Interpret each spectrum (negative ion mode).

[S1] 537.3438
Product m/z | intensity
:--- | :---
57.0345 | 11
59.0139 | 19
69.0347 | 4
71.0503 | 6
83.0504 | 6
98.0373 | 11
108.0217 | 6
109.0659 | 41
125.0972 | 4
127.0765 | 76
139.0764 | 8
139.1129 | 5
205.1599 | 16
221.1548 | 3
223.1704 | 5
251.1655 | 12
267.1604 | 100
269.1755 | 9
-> Fragments: 267.1604 C15H23O4-, 127.0765 C7H11O2-, 109.0659 C7H9O-. Ion C30H49O8-, likely [M-H]- of C30H50O8; structure open. Collision energy 27.5.

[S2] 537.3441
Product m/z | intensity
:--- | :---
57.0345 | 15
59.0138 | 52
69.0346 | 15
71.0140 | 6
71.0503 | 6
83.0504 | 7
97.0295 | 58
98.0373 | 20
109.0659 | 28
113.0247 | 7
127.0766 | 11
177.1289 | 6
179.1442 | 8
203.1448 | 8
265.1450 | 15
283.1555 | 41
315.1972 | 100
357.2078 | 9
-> Candidate ion formulas, none certain: C30H49O8-, score 0.73. If right, neutral C30H50O8, [M-H]-. Assuming C30H49O8-: main product ions: 315.1972 C20H27O3-, 283.1555 C15H23O5-, 109.0659 C7H9O-, 97.0295 C5H5O2-, 69.0346 C4H5O-, 59.0138 C2H3O2-. Collision energy 27.5.

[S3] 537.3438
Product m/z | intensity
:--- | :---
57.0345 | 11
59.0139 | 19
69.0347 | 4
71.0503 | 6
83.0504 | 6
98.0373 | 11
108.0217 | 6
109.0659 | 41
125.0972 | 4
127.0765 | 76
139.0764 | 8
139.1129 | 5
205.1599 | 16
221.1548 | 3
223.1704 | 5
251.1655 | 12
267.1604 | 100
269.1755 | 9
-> Assigned ions: 267.1604 C15H23O4-, 127.0765 C7H11O2-. Ion C30H49O8-, likely [M-H]- of C30H50O8; structure open. Collision energy 27.5.

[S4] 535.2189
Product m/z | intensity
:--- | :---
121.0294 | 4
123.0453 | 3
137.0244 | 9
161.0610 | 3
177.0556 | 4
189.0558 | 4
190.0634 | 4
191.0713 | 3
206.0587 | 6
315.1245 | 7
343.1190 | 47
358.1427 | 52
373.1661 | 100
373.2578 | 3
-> [M-H]- of C27H36O11; a weak lead is COc1ccc(CC2COC(O)C2Cc2ccc(OC3OC(CO)C(O)C(O)C3O)c(OC)c2)cc1OC or something close to it. Collision energy 27.5.

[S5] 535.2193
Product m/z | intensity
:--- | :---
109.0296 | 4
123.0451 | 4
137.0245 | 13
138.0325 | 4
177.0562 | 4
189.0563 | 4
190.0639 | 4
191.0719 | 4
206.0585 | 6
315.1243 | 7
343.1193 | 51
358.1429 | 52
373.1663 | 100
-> [M-H]- of C27H36O11; a weak lead is COc1ccc(CC2COC(O)C2Cc2ccc(OC3OC(CO)C(O)C(O)C3O)c(OC)c2)cc1OC or something close to it. Collision energy 27.5.

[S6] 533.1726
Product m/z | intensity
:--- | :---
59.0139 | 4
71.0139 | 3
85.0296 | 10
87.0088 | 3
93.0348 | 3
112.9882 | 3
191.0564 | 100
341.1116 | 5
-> Peaks explained: 191.0564 C7H11O6-, 85.0296 C4H5O2-. Tentative composition C19H33O17-. Collision energy 27.5.

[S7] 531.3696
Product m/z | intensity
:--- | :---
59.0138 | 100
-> Tentative composition C32H51O6-. Collision energy 27.5.

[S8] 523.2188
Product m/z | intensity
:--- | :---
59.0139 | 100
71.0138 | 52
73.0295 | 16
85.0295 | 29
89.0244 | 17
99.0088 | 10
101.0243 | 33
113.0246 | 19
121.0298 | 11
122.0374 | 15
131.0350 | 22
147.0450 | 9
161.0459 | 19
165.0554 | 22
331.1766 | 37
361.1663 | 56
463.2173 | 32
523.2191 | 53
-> Fragments: 361.1663 C20H25O6-, 331.1766 C16H27O7-, 71.0138 C3H3O2-, 59.0139 C2H3O2-. [M-H]- of C26H36O11; a weak lead is Secoisolariciresinol monoglucoside, COc1cc(CC(CO)C(COC2OC(CO)C(O)C(O)C2O)Cc2ccc(O)c(OC)c2)ccc1O or something close to it. Collision energy 27.5.
Ranked candidates for C26H36O11 [M-H]-: Secoisolariciresinol monoglucoside, COc1cc(CC(CO)C(COC2OC(CO)C(O)C(O)C2O)Cc2ccc(O)c(OC)c2)ccc1O (0.53); not listed (0.47)

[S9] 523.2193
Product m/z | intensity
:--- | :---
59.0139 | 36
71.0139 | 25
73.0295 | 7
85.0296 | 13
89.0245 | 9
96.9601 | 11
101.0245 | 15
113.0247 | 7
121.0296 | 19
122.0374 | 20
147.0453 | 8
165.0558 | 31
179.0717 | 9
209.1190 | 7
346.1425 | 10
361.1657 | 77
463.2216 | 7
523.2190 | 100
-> Assigned ions: 361.1657 C20H25O6-, 59.0139 C2H3O2-. [M-H]- of C26H36O11; a weak lead is Secoisolariciresinol monoglucoside, COc1cc(CC(CO)C(COC2OC(CO)C(O)C(O)C2O)Cc2ccc(O)c(OC)c2)ccc1O or something close to it. Collision energy 27.5.
Ranked candidates for C26H36O11 [M-H]-: Secoisolariciresinol monoglucoside, COc1cc(CC(CO)C(COC2OC(CO)C(O)C(O)C2O)Cc2ccc(O)c(OC)c2)ccc1O (0.56); not listed (0.44)

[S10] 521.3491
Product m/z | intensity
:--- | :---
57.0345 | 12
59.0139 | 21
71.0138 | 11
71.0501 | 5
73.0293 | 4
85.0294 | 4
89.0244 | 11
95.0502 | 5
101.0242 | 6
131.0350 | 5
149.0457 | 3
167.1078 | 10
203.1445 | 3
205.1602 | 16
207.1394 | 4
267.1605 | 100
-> Candidate ion formulas, none certain: C30H49O7-, score 0.82. If right, neutral C30H50O7, [M-H]-. Assuming C30H49O7-: peaks explained: 267.1605 C15H23O4-, 205.1602 C14H21O-, 59.0139 C2H3O2-. Collision energy 27.5.

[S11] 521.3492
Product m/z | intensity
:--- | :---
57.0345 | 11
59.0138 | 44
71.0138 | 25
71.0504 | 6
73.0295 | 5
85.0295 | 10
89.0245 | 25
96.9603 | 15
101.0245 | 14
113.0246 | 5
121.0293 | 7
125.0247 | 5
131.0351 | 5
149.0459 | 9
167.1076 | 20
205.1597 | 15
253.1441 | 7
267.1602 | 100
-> Candidate ion formulas, none certain: C30H49O7-, score 0.78. If right, neutral C30H50O7, [M-H]-. Assuming C30H49O7-: fragments: 267.1602 C15H23O4-, 205.1597 C14H21O-, 167.1076 C10H15O2-, 89.0245 C3H5O3-, 71.0138 C3H3O2-, 59.0138 C2H3O2-. Collision energy 27.5.

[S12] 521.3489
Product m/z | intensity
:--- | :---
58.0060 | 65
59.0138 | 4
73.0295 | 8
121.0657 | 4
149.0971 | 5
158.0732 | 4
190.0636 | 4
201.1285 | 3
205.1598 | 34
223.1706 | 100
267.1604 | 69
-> Main product ions: 267.1604 C15H23O4-, 223.1706 C14H23O2-, 205.1598 C14H21O-, 73.0295 C3H5O2-. Tentative composition C30H49O7-. Collision energy 27.5.
Ranked candidates for C30H50O7 [M-H]-: Dihydroberkleasmin A, CCCCCCC(C=C(C)C(O)C(C)C(=O)OC1CCC(C)C2(C)CC3C(C)COC3(O)C3OC132)CO (0.13); not listed (0.87)

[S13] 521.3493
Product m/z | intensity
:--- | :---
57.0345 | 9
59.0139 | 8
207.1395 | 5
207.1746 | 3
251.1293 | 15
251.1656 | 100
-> Candidate ion formulas, none certain: C30H49O7-, score 0.69. If right, neutral C30H50O7, [M-H]-. Assuming C30H49O7-: fragment formulas: 251.1656 C15H23O3-, 251.1293 C14H19O4-, 59.0139 C2H3O2-, 57.0345 C3H5O-. Collision energy 27.5.

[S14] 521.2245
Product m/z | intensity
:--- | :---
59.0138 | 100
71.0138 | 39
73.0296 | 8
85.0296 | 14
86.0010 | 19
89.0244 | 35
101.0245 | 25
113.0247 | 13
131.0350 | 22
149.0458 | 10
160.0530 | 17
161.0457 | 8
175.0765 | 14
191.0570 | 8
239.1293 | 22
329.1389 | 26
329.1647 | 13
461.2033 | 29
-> Assigned ions: 71.0138 C3H3O2-, 59.0138 C2H3O2-. Tentative composition C23H37O13-. Collision energy 27.5.

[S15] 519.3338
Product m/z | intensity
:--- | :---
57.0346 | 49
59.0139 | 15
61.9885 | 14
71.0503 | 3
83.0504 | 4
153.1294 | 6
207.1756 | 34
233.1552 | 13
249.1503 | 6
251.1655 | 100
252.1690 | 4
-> Fragments: 251.1655 C15H23O3-, 207.1756 C14H23O-, 57.0346 C3H5O-. Tentative composition C30H47O7-. Collision energy 27.5.

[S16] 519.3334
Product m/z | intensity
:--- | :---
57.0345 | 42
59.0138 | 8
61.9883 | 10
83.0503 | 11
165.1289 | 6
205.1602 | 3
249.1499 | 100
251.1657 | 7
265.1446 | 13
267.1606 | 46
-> Fragment formulas: 267.1606 C15H23O4-, 249.1499 C15H21O3-, 57.0345 C3H5O-. Tentative composition C30H47O7-. Collision energy 27.5.

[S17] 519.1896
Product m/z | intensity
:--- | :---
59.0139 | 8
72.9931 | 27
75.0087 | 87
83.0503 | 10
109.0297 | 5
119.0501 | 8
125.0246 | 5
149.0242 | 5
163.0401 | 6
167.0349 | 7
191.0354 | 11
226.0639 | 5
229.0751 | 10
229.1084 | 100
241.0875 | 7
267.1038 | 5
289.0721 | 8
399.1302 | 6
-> Fragments with one fitting formula: 149.0242 C8H5O3-, 83.0503 C5H7O-, 75.0087 C2H3O3-, 72.9931 C2HO3-, 59.0139 C2H3O2-. Collision energy 27.5.

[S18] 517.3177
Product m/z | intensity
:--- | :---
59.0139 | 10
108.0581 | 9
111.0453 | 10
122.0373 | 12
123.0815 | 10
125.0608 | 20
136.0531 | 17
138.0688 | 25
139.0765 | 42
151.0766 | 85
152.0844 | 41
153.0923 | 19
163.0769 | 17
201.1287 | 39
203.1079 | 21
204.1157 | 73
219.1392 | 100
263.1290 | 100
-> Main product ions: 263.1290 C15H19O4-, 219.1392 C14H19O2-, 151.0766 C9H11O2-. Tentative composition C30H45O7-. Collision energy 27.5.
Ranked candidates for C30H46O7 [M-H]-: Berkleasmin B, C=C(C=O)C1CC2(C)C(C)CCC(OC(=O)C(C)C(O)C(C)=CC(CO)CCCCCC)C23OC3C1=O (0.15); not listed (0.85)

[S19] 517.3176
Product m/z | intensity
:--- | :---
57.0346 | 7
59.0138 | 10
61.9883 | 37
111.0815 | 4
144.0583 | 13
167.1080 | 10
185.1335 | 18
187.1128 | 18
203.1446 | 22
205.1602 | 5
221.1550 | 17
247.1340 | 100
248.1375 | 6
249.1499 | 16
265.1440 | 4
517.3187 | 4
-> Main product ions: 247.1340 C15H19O3-, 203.1446 C14H19O-, 187.1128 C13H15O-. Tentative composition C30H45O7-. Collision energy 27.5.

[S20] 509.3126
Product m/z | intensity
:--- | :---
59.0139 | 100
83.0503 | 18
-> Candidate ion formulas, none certain: C28H45O8-, score 0.90. Assuming C28H45O8-: fragments: 83.0503 C5H7O-, 59.0139 C2H3O2-. Collision energy 27.5.

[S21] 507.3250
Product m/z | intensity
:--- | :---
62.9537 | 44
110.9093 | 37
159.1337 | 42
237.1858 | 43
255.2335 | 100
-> Fragment formulas: 255.2335 C16H31O2-, 237.1858 C15H25O2-. Tentative composition C30H48ClO4-. Collision energy 27.5.
Ranked candidates for C30H48O4 [M+Cl]-: Hederagenin, CC1(C)CCC2(C(=O)O)CCC3(C)C(=CCC4C5(C)CCC(O)C(C)(CO)C5CCC43C)C2C1 (0.28); not listed (0.72)

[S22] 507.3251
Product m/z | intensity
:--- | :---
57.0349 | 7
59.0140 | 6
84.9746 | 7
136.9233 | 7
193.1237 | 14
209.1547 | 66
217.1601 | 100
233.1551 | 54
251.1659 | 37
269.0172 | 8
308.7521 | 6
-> Candidate ion formulas, none certain: C29H48O5P-, score 0.17. Fragments with one fitting formula: 59.0140 C2H3O2-, 57.0349 C3H5O-. Collision energy 27.5.

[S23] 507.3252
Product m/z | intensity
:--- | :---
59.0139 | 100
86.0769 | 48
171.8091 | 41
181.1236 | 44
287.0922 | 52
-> Main product ions: 181.1236 C11H17O2-, 59.0139 C2H3O2-. Tentative composition C30H48ClO4-. Collision energy 27.5.
Ranked candidates for C30H48O4 [M+Cl]-: Ganodermanontriol, CC(CCC(O)C(C)(O)CO)C1CCC2(C)C3=CCC4C(C)(C)C(=O)CCC4(C)C3=CCC12C (0.14); not listed (0.86)

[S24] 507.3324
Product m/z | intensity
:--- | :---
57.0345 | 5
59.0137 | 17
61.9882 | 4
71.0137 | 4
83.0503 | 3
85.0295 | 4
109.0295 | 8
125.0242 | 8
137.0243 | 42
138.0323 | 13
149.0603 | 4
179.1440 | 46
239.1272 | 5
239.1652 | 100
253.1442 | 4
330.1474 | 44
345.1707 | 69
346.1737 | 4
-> Assigned ions: 239.1652 C14H23O3-, 179.1440 C12H19O-, 137.0243 C7H5O3-, 125.0242 C6H5O3-, 109.0295 C6H5O2-, 59.0137 C2H3O2-. Tentative composition C29H47O7-. Collision energy 27.5.

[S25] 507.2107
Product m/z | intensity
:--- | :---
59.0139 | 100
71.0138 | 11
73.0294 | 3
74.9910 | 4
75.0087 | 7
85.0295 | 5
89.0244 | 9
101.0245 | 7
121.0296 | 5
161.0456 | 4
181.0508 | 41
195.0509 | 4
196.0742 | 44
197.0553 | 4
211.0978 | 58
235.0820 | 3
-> Main product ions: 211.0978 C11H15O4-, 59.0139 C2H3O2-. Ion C22H35O13-, likely [M+CH3COO]- of C20H32O11; structure open. Collision energy 27.5.
Ranked candidates for C20H32O11 [M+CH3COO]-: COc1cc(OC(CO)COC2OC(CO)C(O)C(O)C2O)c(OC)cc1CCCO (0.27); COc1cc(CCCO)cc(OC)c1OC(CO)COC1OC(CO)C(O)C(O)C1O (in silico) (0.11); not listed (0.62)

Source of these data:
Species named by the depositors: Illicium henryi
Acquired on: Q Exactive
Dataset: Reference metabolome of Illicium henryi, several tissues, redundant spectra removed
